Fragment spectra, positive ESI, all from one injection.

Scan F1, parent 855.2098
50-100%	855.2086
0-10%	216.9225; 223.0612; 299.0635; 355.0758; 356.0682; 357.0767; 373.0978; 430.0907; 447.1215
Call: Likely siloxane background ion. A better scan would help confirm this. tR 609 s.

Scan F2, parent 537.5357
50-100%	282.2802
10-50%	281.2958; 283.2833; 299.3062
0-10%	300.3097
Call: [M+H]+ of C34H68N2O2; a weak lead is N-[2-(hexadecanoylamino)ethyl]hexadecanamide, CCCCCCCCCCCCCCCC(=O)NCCNC(=O)CCCCCCCCCCCCCCC or something close to it. Class: Fatty Acyls. tR 680 s.
Peak formulas, by exact mass: 299.3062 = C18H39N2O+ | 282.2802 = C18H36NO+ | 281.2958 = C18H37N2+
Chance of each structure for C34H68N2O2 [M+H]+: N-[2-(hexadecanoylamino)ethyl]hexadecanamide, CCCCCCCCCCCCCCCC(=O)NCCNC(=O)CCCCCCCCCCCCCCC: 68% | none of these: 32%

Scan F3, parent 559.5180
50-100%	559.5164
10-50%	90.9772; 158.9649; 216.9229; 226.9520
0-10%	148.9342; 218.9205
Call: Likely inorganic or metal-containing ion. tR 673 s.

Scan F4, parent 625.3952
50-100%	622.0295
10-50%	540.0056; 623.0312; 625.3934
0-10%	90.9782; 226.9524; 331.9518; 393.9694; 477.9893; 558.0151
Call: Ion formula C32H58NaO10+; adduct and structure open. This ion alone may not settle the call. Some main peaks are unassigned, so the spectrum may be mixed. tR 719 s.

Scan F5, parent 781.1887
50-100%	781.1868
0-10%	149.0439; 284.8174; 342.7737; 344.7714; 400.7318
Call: Likely siloxane background ion. A better scan would help confirm this. tR 585 s.

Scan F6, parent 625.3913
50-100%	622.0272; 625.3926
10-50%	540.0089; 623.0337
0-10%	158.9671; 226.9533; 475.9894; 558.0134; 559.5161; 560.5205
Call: Best ion formula, uncertain: C32H58NaO10+. This ion alone may not settle the call. Some main peaks are unassigned, so the spectrum may be mixed. tR 681 s.

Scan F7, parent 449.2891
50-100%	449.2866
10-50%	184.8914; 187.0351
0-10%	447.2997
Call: Ion formula C24H42NaO6+; adduct and structure open. This ion alone may not settle the call. tR 593 s.

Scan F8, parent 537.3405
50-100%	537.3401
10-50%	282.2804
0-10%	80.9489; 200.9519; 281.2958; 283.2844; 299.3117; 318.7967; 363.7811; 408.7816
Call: Best ion formula, uncertain: C30H49O8+. A better scan would help confirm this. tR 723 s.

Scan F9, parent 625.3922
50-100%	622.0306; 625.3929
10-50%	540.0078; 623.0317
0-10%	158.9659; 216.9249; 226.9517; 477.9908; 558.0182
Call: Ion formula C32H58NaO10+; adduct and structure open. This ion alone may not settle the call. Some main peaks are unassigned, so the spectrum may be mixed. tR 688 s.

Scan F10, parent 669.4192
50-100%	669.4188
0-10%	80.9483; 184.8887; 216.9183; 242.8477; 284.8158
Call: Best ion formula, uncertain: C34H62NaO11+. This ion alone may not settle the call. tR 589 s.

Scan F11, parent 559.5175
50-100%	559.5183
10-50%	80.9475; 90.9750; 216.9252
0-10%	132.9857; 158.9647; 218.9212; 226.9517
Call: Likely inorganic or metal-containing ion. tR 637 s.

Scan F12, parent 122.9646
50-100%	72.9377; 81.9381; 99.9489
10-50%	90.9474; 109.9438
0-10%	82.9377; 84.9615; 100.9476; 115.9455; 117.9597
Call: Likely inorganic or metal-containing ion. tR 743 s.

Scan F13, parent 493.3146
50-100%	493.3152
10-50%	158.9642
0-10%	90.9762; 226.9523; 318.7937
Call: Ion formula C26H46NaO7+; adduct and structure open. This ion alone may not settle the call. tR 713 s.

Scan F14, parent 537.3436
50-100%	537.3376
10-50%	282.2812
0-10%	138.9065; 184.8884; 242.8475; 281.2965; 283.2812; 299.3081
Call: Best ion formula, uncertain: C28H50NaO8+. This ion alone may not settle the call. tR 591 s.

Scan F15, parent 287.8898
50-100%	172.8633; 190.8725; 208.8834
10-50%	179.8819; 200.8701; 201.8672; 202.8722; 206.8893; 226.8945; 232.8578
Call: Likely inorganic or metal-containing ion. tR 741 s.

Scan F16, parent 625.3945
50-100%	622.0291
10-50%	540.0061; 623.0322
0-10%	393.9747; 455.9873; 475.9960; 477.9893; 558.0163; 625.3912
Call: Ion formula C32H58NaO10+; adduct and structure open. This ion alone may not settle the call. Some main peaks are unassigned, so the spectrum may be mixed. tR 592 s.

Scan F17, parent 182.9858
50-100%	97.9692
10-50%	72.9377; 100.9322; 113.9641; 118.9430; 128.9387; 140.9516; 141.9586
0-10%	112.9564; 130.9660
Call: Likely inorganic or metal-containing ion. tR 741 s.

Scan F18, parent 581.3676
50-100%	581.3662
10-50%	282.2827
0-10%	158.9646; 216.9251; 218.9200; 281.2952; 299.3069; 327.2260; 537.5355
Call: Best ion formula, uncertain: C30H54NaO9+. This ion alone may not settle the call. tR 680 s.

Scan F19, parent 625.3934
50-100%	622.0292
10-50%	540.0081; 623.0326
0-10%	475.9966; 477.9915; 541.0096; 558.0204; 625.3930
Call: Ion formula C32H58NaO10+; adduct and structure open. This ion alone may not settle the call. Some main peaks are unassigned, so the spectrum may be mixed. tR 585 s.

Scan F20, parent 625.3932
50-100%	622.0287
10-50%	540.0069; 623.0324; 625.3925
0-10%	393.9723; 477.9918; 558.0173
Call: Ion formula C32H58NaO10+; adduct and structure open. This ion alone may not settle the call. Some main peaks are unassigned, so the spectrum may be mixed. tR 620 s.

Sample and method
Sample origin: Homo sapiens
Instrument: maXis
Preparation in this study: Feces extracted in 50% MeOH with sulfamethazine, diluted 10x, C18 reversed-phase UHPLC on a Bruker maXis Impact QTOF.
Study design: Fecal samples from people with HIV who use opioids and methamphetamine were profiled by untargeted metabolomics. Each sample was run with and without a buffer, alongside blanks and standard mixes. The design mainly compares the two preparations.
Sample metadata: extract: 50% methanol; treatment: no buffer; method: C18 RP-UHPLC, Bruker maXis Impact; material: feces; clinical group: HIV infection with opioid and methamphetamine addiction
Title: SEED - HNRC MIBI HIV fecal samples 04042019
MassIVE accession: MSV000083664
